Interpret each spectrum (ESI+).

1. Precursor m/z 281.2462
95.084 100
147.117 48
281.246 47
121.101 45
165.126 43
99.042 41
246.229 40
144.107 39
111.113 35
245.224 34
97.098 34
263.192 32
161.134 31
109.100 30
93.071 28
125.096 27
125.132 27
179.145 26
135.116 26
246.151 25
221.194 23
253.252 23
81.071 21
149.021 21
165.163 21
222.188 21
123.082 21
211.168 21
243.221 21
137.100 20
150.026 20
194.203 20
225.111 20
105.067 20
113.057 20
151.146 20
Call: Ion formula probably C18H33O2+. Much of the strong signal is not assigned to this ion. Elutes at 5.7 min.

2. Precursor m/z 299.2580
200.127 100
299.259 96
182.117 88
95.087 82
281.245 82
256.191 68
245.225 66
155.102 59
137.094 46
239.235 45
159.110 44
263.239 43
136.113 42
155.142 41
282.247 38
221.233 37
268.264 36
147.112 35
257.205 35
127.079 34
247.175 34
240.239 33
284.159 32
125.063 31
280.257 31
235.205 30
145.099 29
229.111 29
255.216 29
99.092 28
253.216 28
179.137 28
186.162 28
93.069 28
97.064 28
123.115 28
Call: The ion is C18H35O3+. Much of the strong signal is not assigned to this ion. Elutes at 5.7 min.

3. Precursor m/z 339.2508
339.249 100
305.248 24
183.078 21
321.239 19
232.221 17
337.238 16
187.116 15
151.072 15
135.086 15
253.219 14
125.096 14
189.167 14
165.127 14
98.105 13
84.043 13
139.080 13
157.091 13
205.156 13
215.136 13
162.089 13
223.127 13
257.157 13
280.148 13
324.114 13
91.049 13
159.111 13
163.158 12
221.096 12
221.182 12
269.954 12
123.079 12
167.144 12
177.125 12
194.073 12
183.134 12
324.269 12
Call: Ion formula probably C18H36NaO4+. A better scan would help confirm this. Elutes at 5.8 min.

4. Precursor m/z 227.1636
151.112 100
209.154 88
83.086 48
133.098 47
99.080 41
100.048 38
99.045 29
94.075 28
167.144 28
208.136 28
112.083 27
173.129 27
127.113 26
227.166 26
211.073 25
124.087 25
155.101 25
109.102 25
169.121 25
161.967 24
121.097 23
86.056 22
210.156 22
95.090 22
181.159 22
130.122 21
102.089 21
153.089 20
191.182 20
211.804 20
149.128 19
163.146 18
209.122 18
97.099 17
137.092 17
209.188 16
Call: The ion is C13H23O3+. Elutes at 5.8 min.

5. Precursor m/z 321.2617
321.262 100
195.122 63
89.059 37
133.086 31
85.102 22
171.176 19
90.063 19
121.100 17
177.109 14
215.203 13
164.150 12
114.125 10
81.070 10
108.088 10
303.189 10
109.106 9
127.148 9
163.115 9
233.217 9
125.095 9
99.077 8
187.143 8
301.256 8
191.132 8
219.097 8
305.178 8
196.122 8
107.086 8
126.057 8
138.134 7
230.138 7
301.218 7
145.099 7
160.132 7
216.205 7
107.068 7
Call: Ion formula probably C17H37O5+. A better scan would help confirm this. Elutes at 5.8 min.

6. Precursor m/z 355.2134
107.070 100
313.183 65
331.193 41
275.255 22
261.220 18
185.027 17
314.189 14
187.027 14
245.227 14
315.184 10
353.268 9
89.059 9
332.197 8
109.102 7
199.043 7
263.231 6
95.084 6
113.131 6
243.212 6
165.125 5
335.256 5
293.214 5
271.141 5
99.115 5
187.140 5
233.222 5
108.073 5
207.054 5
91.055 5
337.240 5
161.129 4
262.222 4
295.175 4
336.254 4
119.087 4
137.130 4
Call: Tentatively 2-(2-dodecoxyethoxy)ethyl hydrogen sulfate, CCCCCCCCCCCCOCCOCCOS(=O)(=O)O or a related isomer (C16H34O6S, [M+H]+). Much of the strong signal is not assigned to this ion. Elutes at 5.8 min.

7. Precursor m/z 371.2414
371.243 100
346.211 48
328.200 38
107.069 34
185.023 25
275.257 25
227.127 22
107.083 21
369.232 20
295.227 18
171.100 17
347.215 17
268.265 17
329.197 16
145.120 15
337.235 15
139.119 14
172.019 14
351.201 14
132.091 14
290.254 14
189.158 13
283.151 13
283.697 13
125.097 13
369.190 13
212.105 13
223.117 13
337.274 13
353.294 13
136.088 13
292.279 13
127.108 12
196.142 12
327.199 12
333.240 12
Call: Ion formula probably C20H35O6+. A better scan would help confirm this. Much of the strong signal is not assigned to this ion. Elutes at 5.8 min.

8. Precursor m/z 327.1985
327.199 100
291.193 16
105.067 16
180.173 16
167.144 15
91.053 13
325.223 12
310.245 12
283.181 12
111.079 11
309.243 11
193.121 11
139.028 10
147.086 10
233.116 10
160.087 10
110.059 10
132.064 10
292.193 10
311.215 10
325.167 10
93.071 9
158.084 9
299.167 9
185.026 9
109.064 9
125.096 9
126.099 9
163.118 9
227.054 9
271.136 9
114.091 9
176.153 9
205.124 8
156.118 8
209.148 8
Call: Ion formula probably C18H31O3S+. A better scan would help confirm this. Elutes at 5.8 min.

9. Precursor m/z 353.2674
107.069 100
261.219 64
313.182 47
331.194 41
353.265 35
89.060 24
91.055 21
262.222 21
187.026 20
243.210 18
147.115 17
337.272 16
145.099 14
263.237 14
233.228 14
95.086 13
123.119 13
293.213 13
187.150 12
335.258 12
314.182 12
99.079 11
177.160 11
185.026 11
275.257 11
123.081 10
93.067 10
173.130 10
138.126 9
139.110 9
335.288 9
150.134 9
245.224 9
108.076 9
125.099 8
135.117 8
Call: A weak lead: MG 18:3, C21H36O4, [M+H]+. Elutes at 5.8 min.

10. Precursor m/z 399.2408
319.282 100 C18H39O4+ (loss of SO3)
151.096 50 C6H15O4+
382.295 30
320.287 24
383.299 15
89.059 13
199.079 11 C10H15O2S+
320.320 11
107.081 11
85.100 10
397.297 10
114.055 9
257.245 9
90.063 9
299.160 8
144.063 8
399.245 8 C18H39O7S+ precursor
245.230 8 C15H33S+
109.068 8
221.159 8
285.256 8
174.081 7
95.051 7
124.992 7
83.085 7 C6H11+
147.119 7
361.170 7
285.175 7
296.331 7
95.082 7
196.137 7
296.260 7
87.046 7
109.100 6
255.210 6
102.055 6
Call: Tentatively 2-[2-(2-dodecoxyethoxy)ethoxy]ethyl hydrogen sulfate, CCCCCCCCCCCCOCCOCCOCCOS(=O)(=O)O or a related isomer (C18H38O7S, [M+H]+). (p = 0.69). Elutes at 5.9 min.
Chance of each structure for C18H38O7S [M+H]+: 0.69 2-[2-(2-dodecoxyethoxy)ethoxy]ethyl hydrogen sulfate, CCCCCCCCCCCCOCCOCCOCCOS(=O)(=O)O; 0.31 none of these

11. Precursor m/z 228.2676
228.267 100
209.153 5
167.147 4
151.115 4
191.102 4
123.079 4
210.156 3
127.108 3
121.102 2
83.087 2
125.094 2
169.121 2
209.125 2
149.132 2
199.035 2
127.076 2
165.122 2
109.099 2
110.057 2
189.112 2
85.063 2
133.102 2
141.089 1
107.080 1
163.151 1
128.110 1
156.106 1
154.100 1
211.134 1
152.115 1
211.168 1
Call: No formula scored well. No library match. Elutes at 5.9 min.

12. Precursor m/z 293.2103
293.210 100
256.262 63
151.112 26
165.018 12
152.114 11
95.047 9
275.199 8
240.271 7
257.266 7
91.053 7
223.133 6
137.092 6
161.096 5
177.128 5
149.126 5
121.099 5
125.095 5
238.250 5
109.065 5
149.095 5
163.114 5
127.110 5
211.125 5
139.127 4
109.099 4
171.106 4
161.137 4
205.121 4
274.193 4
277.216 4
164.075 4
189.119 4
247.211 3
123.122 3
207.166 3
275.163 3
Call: The ion is C18H29O3+. A better scan would help confirm this. Elutes at 5.9 min.

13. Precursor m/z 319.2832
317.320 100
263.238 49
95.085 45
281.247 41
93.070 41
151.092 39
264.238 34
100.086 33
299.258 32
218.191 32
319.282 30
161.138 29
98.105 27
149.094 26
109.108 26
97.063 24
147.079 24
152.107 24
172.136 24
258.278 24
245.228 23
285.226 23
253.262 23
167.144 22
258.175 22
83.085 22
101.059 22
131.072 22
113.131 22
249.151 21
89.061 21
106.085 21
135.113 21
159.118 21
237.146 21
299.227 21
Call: Ion formula probably C18H39O4+. A better scan would help confirm this. Much of the strong signal is not assigned to this ion. Elutes at 5.9 min.

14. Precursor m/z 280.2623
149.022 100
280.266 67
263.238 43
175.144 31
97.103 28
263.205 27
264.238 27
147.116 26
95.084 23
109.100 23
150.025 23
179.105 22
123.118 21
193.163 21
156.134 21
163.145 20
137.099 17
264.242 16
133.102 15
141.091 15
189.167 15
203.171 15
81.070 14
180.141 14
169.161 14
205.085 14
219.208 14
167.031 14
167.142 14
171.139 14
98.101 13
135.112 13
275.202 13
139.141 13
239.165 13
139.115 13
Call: Small ions: 81.070 C6H9+. No formula scored well. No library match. Elutes at 5.9 min.

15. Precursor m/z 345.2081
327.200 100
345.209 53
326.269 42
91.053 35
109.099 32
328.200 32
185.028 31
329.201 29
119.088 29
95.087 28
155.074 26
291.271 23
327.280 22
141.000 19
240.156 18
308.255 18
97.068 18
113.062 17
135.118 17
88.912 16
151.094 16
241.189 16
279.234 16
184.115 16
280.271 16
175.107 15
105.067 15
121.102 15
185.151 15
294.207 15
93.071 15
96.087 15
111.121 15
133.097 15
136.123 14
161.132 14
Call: Ion formula probably C21H29O4+. Much of the strong signal is not assigned to this ion. Elutes at 6.0 min.

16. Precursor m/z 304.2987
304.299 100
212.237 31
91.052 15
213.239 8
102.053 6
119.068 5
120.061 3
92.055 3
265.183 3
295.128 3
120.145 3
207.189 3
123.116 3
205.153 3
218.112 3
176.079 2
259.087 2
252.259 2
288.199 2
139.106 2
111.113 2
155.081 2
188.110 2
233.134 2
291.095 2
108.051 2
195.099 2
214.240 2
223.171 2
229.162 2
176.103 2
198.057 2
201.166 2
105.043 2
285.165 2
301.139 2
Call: Tentatively Benzododecinium, CCCCCCCCCCCC[N+](C)(C)Cc1ccccc1 or a related isomer (C21H38N, [M]+). Elutes at 6.0 min.

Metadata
Listed for the study as a whole: Homo sapiens, environmental samples
Acquired on: maXis
Preparation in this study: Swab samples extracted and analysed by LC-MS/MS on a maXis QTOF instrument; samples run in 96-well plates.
Material: house wall surface
Study: Amazon skin and environmental samples
Repository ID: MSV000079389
